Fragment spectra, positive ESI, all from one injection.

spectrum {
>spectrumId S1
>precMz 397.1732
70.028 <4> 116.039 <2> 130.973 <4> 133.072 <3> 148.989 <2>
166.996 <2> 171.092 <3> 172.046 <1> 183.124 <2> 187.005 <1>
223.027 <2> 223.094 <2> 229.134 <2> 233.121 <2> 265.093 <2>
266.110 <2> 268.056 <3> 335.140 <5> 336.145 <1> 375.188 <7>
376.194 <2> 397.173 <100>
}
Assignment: Tentative composition C20H26N2NaO5+. A better scan would help confirm this. Retention 4.6 min.

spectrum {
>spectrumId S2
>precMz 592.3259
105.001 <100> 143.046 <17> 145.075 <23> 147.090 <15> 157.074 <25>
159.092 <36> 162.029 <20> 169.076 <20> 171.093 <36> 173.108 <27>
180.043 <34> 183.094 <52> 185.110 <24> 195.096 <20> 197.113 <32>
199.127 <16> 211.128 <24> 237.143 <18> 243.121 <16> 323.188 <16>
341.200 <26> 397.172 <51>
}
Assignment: Small ions: 159.092 C10H11N2+, 143.046 C5H7N2O3+. Formula: undetermined. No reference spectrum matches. Retention 4.6 min.

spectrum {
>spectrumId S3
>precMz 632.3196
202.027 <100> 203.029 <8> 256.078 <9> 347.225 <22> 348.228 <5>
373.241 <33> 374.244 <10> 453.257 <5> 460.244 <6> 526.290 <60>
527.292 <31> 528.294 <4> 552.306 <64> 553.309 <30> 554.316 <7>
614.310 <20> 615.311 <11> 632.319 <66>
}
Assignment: Formula: undetermined. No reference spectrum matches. Retention 4.6 min.

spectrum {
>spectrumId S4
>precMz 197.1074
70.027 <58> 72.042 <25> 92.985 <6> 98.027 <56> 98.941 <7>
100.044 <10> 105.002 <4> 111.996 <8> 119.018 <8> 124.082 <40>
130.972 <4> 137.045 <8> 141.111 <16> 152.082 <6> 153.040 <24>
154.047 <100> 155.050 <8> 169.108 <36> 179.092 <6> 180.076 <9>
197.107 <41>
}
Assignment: Formula: undetermined. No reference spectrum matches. Retention 4.8 min.

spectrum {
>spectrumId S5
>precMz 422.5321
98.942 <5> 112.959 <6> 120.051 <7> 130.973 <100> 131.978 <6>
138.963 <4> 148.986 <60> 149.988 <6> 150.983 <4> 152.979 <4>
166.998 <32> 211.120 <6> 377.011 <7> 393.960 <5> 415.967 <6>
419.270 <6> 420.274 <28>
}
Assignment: Reads as inorganic or metal-containing ion. Retention 4.8 min.

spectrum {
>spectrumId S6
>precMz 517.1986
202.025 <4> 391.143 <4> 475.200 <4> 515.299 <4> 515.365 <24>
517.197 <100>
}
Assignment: Tentative composition C29H29N2O7+. Retention 5.1 min.

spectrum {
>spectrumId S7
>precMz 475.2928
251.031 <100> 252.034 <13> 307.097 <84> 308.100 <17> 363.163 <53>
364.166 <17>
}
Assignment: Tentative composition C26H35N8O+. This ion alone may not settle the call. Some main peaks are unassigned, so the spectrum may be mixed. Retention 5.7 min.

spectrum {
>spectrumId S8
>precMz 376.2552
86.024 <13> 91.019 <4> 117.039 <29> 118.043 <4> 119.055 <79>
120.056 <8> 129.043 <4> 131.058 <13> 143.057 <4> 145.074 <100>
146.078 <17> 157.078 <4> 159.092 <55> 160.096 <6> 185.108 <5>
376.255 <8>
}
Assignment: Small ions: 159.092 C10H11N2+, 86.024 C3H4NO2+. Formula: undetermined. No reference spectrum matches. Retention 5.7 min.

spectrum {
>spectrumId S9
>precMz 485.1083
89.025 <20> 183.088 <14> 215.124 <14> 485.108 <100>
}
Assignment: Reads as siloxane background ion. A better scan would help confirm this. Retention 5.8 min.

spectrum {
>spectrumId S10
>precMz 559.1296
70.026 <2>[CH5NNaO+] 207.015 <3> 223.045 <3> 224.046 <3> 225.031 <5>
226.027 <4> 228.026 <2>[C5H8ClN5NaO2+] 263.124 <8> 264.125 <4> 268.977 <3>
282.035 <3> 299.046 <4> 300.047 <5> 301.050 <2> 301.198 <7>
356.058 <3> 357.058 <8> 358.059 <2> 360.182 <8>[C21H22N5O+] 361.182 <2>
455.264 <2> 559.128 <100>[precursor]
}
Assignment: Tentative composition C26H25ClN6NaO3S+. A better scan would help confirm this. Retention 6.2 min.
Possible structures for C26H25ClN6O3S [M+Na]+ (probability): N#CCCN(C1CCCC1)S(=O)(=O)c1ccc(Nc2ncc3c(n2)-c2ccc(Cl)cc2NC(=O)C3)cc1, p=0.08 | [C-]#[N+]CCN(C1CCCC1)S(=O)(=O)c1ccc(Nc2ncc3c(n2)-c2ccc(Cl)cc2NC(=O)C3)cc1, p=0.03 | not listed, p=0.89

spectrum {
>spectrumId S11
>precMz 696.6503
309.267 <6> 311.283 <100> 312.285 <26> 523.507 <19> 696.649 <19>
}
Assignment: Ranked ion formulas (unconfirmed): C43H86NO5+, score 0.63. Top candidate: [M+NH4]+ of C43H82O5. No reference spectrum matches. Retention 6.5 min.

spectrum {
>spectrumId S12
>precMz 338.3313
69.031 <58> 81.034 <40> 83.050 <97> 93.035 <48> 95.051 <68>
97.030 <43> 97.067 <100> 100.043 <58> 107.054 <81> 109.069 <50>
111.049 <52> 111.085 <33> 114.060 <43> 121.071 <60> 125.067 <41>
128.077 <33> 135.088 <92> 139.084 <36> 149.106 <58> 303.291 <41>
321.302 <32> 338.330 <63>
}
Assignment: Small ions: 83.050 C5H7O+, 81.034 C5H5O+. Formula: undetermined. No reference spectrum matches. Retention 6.8 min.

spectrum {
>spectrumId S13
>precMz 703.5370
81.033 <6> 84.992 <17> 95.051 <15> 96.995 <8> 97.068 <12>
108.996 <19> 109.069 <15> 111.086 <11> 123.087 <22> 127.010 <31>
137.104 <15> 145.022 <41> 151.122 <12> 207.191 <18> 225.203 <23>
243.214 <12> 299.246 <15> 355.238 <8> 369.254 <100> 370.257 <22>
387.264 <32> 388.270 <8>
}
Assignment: Small ions: 81.033 C5H5O+. Formula: undetermined. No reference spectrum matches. Retention 7.2 min.

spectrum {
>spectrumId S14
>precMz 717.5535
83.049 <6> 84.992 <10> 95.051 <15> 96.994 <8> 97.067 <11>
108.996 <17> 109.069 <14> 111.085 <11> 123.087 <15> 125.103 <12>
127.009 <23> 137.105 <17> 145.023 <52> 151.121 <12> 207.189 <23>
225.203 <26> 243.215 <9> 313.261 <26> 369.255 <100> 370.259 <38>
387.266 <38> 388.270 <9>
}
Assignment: Small ions: 83.049 C5H7O+. Formula: undetermined. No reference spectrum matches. Retention 7.3 min.

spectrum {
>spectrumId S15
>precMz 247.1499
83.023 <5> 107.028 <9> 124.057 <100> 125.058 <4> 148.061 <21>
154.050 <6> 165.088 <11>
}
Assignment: Formula: undetermined. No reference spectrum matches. Retention 7.4 min.

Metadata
Organism listed for the study: Skin microbe isolates
Acquired on: impact HD
Sample: extract: SPE HLB, 100% MeOH elution; setting: human skin isolate; medium: TSB; material: culture extract of skin isolate
Study: Human Skin Microbiome Isolates
